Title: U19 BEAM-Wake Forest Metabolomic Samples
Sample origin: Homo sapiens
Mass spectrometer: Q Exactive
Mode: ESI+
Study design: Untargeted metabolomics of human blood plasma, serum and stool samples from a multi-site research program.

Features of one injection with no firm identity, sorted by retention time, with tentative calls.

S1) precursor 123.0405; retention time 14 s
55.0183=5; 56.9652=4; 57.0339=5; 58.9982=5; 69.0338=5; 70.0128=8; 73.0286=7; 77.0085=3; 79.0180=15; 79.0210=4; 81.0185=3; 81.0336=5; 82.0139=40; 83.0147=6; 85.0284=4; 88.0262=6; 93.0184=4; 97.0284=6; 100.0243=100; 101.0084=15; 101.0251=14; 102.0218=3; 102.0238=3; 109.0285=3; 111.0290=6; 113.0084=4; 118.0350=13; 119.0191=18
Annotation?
Probably not a sample metabolite as such: magnesium adduct ion, MgC4H7N2O+. Estimated probability 0.72.

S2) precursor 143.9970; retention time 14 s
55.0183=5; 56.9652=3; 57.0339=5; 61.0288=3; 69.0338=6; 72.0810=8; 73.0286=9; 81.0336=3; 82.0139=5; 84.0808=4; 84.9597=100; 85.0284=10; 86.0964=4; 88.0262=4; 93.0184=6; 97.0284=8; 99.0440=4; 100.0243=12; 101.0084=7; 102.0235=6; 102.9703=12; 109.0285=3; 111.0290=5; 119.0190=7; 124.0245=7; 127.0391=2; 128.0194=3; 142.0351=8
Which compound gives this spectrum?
Reads as inorganic or metal-containing ion. A better scan would help confirm this. Estimated probability 0.78.

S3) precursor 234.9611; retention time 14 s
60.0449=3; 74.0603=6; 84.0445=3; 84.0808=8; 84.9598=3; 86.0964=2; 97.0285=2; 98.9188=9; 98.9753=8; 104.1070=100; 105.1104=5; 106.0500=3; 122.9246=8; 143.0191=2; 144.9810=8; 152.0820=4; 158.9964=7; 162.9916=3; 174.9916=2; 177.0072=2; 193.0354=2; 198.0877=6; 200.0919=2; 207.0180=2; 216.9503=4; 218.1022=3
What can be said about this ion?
No confident match or formula.
